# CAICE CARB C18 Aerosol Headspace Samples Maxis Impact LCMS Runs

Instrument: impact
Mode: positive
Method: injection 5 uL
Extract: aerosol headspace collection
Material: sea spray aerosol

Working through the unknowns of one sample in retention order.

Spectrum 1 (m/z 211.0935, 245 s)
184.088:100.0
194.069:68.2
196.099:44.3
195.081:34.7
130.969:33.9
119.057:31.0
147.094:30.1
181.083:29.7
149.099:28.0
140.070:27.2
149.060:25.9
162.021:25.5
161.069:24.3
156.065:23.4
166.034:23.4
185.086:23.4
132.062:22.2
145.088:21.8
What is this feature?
Neutral losses: NH3 to 194.069, CH2O to 181.083.

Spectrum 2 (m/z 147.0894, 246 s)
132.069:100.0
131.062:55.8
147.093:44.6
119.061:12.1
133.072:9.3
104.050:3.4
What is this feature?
Tentatively 2-Ethylbenzimidazole, CCc1nc2ccccc2[nH]1 (C9H10N2, [M+H]+). This scan alone may not settle the call.
Candidates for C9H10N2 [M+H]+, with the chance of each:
2-Ethylbenzimidazole, CCc1nc2ccccc2[nH]1 50%
none of these 50%

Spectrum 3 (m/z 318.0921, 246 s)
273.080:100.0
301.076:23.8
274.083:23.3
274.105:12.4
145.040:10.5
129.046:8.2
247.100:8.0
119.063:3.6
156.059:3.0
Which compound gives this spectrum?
Likely metal adduct ion.

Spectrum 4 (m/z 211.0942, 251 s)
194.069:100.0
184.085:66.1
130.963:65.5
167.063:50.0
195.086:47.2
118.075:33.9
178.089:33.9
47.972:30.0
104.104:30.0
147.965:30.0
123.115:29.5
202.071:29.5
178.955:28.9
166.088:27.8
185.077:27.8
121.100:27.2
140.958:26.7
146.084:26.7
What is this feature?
Neutral losses: NH3 to 194.069, HCN to 184.085.

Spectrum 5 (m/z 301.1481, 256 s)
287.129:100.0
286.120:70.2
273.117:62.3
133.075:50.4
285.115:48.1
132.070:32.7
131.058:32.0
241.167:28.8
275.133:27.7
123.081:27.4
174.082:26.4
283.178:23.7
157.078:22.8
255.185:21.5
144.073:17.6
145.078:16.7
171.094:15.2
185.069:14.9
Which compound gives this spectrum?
Neutral losses: C2H4 to 273.117.

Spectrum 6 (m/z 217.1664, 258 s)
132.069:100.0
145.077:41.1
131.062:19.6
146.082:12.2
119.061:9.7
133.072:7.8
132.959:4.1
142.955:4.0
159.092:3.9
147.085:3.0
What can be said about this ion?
Tentatively 2-heptyl-1H-benzimidazole, CCCCCCCc1nc2ccccc2[nH]1 (C14H20N2, [M+H]+). This scan alone may not settle the call.
Candidates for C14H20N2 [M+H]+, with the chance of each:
2-heptyl-1H-benzimidazole, CCCCCCCc1nc2ccccc2[nH]1 61%
none of these 39%

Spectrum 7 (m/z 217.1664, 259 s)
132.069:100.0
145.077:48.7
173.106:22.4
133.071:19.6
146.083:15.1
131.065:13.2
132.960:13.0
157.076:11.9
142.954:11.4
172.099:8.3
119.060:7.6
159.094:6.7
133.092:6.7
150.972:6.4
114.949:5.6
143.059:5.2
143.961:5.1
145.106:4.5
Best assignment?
Tentatively 2-heptyl-1H-benzimidazole, CCCCCCCc1nc2ccccc2[nH]1 (C14H20N2, [M+H]+). Likely class: Benzimidazoles. This scan alone may not settle the call.
Candidates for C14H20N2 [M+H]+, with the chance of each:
2-heptyl-1H-benzimidazole, CCCCCCCc1nc2ccccc2[nH]1 63%
none of these 37%

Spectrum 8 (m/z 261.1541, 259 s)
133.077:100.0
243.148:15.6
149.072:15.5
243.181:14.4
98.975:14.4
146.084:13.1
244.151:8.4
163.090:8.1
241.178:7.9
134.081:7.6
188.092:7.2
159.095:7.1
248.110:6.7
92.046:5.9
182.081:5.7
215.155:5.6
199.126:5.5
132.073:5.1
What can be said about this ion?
Formula candidates: C10H21N4O4+ 0.17.

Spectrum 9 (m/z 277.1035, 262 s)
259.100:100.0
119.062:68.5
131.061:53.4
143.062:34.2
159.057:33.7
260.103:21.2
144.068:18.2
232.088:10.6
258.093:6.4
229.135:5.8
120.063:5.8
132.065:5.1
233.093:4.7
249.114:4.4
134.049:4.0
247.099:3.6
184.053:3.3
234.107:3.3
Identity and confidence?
Probably not a sample metabolite as such: calcium adduct ion, CaC16H17N2+.

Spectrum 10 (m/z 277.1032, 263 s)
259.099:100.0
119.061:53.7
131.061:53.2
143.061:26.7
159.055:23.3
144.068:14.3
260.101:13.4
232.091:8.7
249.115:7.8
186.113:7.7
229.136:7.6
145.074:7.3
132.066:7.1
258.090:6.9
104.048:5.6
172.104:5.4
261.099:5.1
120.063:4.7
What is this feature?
Probably not a sample metabolite as such: calcium adduct ion, CaC16H17N2+.

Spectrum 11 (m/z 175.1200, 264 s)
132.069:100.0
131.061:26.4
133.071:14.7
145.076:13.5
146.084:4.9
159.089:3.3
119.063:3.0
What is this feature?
[M+H]+ of C11H14N2, probably 2-Butyl-1H-benzimidazole, CCCCc1nc2ccccc2[nH]1. Likely class: Benzimidazoles.
Candidates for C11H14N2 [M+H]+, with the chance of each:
2-Butyl-1H-benzimidazole, CCCCc1nc2ccccc2[nH]1 81%
none of these 19%

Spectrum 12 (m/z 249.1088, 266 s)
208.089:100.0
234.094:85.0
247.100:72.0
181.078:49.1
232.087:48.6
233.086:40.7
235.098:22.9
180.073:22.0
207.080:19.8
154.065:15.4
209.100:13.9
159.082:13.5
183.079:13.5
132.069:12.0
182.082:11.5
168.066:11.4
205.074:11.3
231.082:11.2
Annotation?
No annotation.

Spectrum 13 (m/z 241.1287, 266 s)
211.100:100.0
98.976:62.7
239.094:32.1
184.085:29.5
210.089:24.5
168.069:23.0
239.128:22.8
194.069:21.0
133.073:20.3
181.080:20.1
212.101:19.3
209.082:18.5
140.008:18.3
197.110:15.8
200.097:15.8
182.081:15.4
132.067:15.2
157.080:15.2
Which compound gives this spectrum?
Neutral losses: CH5N to 210.089.

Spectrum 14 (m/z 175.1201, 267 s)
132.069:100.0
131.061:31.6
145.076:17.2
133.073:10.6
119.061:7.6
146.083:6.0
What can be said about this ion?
[M+H]+ of C11H14N2, probably 2-Butyl-1H-benzimidazole, CCCCc1nc2ccccc2[nH]1. This scan alone may not settle the call.
Candidates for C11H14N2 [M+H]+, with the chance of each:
2-Butyl-1H-benzimidazole, CCCCc1nc2ccccc2[nH]1 72%
none of these 28%

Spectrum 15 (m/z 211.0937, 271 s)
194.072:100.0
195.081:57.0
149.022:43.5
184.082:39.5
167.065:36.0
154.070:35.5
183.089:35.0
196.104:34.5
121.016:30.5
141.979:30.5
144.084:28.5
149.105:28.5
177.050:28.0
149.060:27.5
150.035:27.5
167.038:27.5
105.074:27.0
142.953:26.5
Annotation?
Neutral losses: HCN to 184.082.

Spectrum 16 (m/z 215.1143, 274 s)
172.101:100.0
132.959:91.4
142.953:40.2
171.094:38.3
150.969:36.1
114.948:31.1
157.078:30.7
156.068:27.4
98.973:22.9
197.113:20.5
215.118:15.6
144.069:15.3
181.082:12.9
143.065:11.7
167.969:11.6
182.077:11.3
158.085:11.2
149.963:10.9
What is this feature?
Tentative composition C13H15N2O+. This scan alone may not settle the call. Some main peaks are unassigned, so the spectrum may be mixed.

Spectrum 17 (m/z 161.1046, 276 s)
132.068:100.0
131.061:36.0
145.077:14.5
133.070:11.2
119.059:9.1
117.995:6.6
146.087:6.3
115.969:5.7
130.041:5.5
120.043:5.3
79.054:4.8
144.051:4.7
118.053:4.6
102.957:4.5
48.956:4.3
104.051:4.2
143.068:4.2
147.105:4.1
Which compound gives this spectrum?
C10H13N2+; most likely C10H12N2 as [M+H]+. No structure assigned. This scan alone may not settle the call.
Candidates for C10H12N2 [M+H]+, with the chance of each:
2-propyl-1H-benzimidazole, CCCc1nc2ccccc2[nH]1 20%
none of these 80%

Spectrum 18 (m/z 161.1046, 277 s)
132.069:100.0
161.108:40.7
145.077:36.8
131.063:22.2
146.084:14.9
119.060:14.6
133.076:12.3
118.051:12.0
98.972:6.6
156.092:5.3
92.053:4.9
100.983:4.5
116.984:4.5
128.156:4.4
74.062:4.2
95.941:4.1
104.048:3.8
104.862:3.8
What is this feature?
Neutral losses: C3H6 to 119.060. Main product ions: 133.076 C8H9N2+, 119.060 C7H7N2+. C10H13N2+; most likely C10H12N2 as [M+H]+. No structure assigned.
Candidates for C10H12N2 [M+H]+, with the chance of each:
2-propyl-1H-benzimidazole, CCCc1nc2ccccc2[nH]1 23%
none of these 77%

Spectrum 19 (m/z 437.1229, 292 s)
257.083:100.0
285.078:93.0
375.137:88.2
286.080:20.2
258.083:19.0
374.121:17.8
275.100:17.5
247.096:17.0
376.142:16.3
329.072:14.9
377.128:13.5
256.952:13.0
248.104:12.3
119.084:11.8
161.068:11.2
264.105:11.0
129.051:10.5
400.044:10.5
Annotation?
Unassigned.

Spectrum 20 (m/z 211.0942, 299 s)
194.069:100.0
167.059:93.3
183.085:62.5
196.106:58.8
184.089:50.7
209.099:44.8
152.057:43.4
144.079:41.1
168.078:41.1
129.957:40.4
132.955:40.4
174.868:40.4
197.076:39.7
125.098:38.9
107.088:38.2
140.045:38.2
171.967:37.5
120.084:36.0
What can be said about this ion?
Neutral losses: NH3 to 194.069. Tentative composition C12H11N4+. This scan alone may not settle the call. Some main peaks are unassigned, so the spectrum may be mixed.

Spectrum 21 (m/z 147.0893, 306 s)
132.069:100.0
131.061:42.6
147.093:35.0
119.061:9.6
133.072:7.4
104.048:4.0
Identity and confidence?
Tentative composition C9H11N2+. This scan alone may not settle the call.
Candidates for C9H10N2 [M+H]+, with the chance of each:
2-Ethylbenzimidazole, CCc1nc2ccccc2[nH]1 39%
none of these 61%

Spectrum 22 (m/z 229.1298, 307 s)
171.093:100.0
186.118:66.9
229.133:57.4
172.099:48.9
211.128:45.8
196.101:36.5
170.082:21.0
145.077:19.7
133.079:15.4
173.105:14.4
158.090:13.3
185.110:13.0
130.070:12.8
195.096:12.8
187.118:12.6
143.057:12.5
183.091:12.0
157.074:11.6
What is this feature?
Tentative composition C14H17N2O+. This scan alone may not settle the call.

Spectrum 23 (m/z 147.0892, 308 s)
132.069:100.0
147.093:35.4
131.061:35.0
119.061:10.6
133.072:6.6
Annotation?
C9H11N2+; most likely C9H10N2 as [M+H]+. No structure assigned. This scan alone may not settle the call.
Candidates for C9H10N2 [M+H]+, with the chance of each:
2-Ethylbenzimidazole, CCc1nc2ccccc2[nH]1 45%
none of these 55%

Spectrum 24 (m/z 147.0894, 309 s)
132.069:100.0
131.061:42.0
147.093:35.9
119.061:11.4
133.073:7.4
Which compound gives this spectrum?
C9H11N2+; most likely C9H10N2 as [M+H]+. No structure assigned. This scan alone may not settle the call.
Candidates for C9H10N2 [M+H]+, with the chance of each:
2-Ethylbenzimidazole, CCc1nc2ccccc2[nH]1 45%
none of these 55%

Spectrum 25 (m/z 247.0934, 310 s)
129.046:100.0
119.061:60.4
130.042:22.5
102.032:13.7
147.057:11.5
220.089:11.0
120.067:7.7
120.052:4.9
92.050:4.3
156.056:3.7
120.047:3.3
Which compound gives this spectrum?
No confident match or formula.
